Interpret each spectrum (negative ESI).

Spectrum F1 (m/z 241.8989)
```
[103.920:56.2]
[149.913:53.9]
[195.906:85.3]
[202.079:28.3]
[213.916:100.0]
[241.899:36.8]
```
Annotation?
Reads as inorganic or metal-containing ion. Confidence 0.80.

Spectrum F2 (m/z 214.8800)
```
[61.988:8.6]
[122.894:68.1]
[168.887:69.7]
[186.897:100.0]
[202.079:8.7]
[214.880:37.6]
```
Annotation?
Reads as inorganic or metal-containing ion. Confidence 0.80.

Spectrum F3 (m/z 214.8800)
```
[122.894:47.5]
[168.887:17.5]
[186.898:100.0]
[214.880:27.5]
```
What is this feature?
Reads as inorganic or metal-containing ion. Confidence 0.80.

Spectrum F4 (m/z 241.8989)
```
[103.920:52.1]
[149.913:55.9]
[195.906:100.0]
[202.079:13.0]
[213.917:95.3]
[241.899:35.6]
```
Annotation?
Reads as inorganic or metal-containing ion. Confidence 0.80.

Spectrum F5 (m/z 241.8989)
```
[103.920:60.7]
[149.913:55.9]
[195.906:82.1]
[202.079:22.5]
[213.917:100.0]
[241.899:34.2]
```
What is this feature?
Reads as inorganic or metal-containing ion. Confidence 0.80.

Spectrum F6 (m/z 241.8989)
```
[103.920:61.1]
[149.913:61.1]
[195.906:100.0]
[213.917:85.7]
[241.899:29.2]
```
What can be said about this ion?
Reads as inorganic or metal-containing ion. Confidence 0.80.

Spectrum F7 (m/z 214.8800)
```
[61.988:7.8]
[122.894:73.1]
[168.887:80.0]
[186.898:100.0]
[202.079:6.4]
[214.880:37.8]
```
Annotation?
Reads as inorganic or metal-containing ion. Confidence 0.80.

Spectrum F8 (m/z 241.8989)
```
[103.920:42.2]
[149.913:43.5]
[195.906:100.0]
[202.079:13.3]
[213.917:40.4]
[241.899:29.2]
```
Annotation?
Reads as inorganic or metal-containing ion. Confidence 0.80.

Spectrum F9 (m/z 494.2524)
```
[54.918:4.7]
[78.959:15.9] [O3P-]
[152.996:80.8] [C3H6O5P-]
[202.079:8.3]
[407.221:74.3] [C19H36O7P- (loss of C3H5NO2)]
[494.253:100.0] [C22H41NO9P- (precursor)]
```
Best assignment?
Likely the lipid LPS 16:1 (C22H42NO9P, [M-H]-). Confidence 0.89.

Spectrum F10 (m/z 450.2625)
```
[196.038:6.8] [C5H11NO5P-]
[202.079:15.0]
[253.217:89.1] [C16H29O2- (loss of C5H12NO5P)]
[450.262:100.0] [C21H41NO7P- (precursor)]
```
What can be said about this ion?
A weak lead: LPE 16:1, C21H42NO7P, [M-H]-. Confidence 0.61.

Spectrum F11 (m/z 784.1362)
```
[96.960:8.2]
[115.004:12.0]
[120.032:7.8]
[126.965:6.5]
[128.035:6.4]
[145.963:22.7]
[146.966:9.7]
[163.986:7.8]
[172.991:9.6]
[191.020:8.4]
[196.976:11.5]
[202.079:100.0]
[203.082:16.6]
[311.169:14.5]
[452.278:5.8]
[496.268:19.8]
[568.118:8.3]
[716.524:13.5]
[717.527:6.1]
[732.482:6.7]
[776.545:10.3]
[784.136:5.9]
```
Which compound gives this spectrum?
Low-mass fragments fit 128.035 C5H6NO3-, 115.004 C4H3O4-.

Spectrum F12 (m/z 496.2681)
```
[78.959:16.6] [O3P-]
[152.996:77.7] [C3H6O5P-]
[202.079:6.7]
[409.236:68.7] [C19H38O7P- (loss of C3H5NO2)]
[496.268:100.0] [C22H43NO9P- (precursor)]
```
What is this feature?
Likely the lipid LPS 16:0 (C22H44NO9P, [M-H]-). Confidence 0.86.

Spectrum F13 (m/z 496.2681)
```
[78.959:17.7] [O3P-]
[152.996:85.4] [C3H6O5P-]
[202.079:6.8]
[409.236:77.1] [C19H38O7P- (loss of C3H5NO2)]
[496.269:100.0] [C22H43NO9P- (precursor)]
```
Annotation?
Likely the lipid LPS 16:0 (C22H44NO9P, [M-H]-). Confidence 0.87.

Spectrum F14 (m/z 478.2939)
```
[196.038:6.7] [C5H11NO5P-]
[202.079:6.9]
[281.249:77.9] [C18H33O2- (loss of C5H12NO5P)]
[478.294:100.0] [C23H45NO7P- (precursor)]
```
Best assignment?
Likely formula C23H46NO7P ([M-H]-, ion C23H45NO7P-). Confidence 0.89.

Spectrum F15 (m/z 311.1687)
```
[183.012:31.8] [C8H7O3S- (loss of C9H20)]
[184.020:13.0] [C8H8O3S-•]
[202.079:5.3]
[216.010:8.7]
[311.169:100.0] [C17H27O3S- (precursor)]
```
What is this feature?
[M-H]- of C17H28O3S; a weak lead is 4-undecan-2-ylbenzenesulfonic acid, CCCCCCCCCC(C)c1ccc(S(=O)(=O)O)cc1 or something close to it. Class: Benzene and substituted derivatives. Confidence 0.52.
Candidates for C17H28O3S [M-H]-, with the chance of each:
4-undecan-2-ylbenzenesulfonic acid, CCCCCCCCCC(C)c1ccc(S(=O)(=O)O)cc1 16%
4-undecan-3-ylbenzenesulfonic acid, CCCCCCCCC(CC)c1ccc(S(=O)(=O)O)cc1 5%
C11-LAS, CCCCCCC(CCCC)c1ccc(S(=O)(=O)O)cc1 4%
other 75%

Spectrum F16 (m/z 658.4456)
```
[202.079:3.6]
[225.186:64.1] [C14H25O2-]
[253.218:37.5] [C16H29O2-]
[658.447:100.0] [C35H65NO8P- (precursor)]
```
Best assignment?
Likely the lipid PE 30:2 (C35H66NO8P, [M-H]-). Confidence 0.90.

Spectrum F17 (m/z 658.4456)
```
[202.079:5.1]
[225.186:62.1] [C14H25O2-]
[253.217:35.6] [C16H29O2-]
[658.446:100.0] [C35H65NO8P- (precursor)]
```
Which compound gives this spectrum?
Likely the lipid PE 30:2 (C35H66NO8P, [M-H]-). Confidence 0.90.

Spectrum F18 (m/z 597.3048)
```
[152.996:12.7] [C3H6O5P-]
[241.012:9.9] [C6H10O8P-]
[281.249:25.2] [C18H33O2-]
[597.305:100.0] [C27H50O12P- (precursor)]
```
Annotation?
Likely formula C27H51O12P ([M-H]-, ion C27H50O12P-). Confidence 0.99.

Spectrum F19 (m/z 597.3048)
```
[152.996:11.2] [C3H6O5P-]
[241.012:8.5] [C6H10O8P-]
[281.248:22.3] [C18H33O2-]
[597.305:100.0] [C27H50O12P- (precursor)]
```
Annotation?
Likely formula C27H51O12P ([M-H]-, ion C27H50O12P-). Confidence 0.99.

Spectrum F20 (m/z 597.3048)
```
[152.996:12.1] [C3H6O5P-]
[241.012:9.0] [C6H10O8P-]
[281.248:22.6] [C18H33O2-]
[597.305:100.0] [C27H50O12P- (precursor)]
```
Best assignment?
Likely formula C27H51O12P ([M-H]-, ion C27H50O12P-). Confidence 0.99.

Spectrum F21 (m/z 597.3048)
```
[152.996:10.6] [C3H6O5P-]
[241.012:7.9] [C6H10O8P-]
[281.249:20.1] [C18H33O2-]
[597.305:100.0] [C27H50O12P- (precursor)]
```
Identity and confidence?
Likely formula C27H51O12P ([M-H]-, ion C27H50O12P-). Confidence 0.99.

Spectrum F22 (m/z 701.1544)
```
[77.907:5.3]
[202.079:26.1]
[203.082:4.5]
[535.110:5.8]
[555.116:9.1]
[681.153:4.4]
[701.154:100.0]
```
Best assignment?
Unknown.
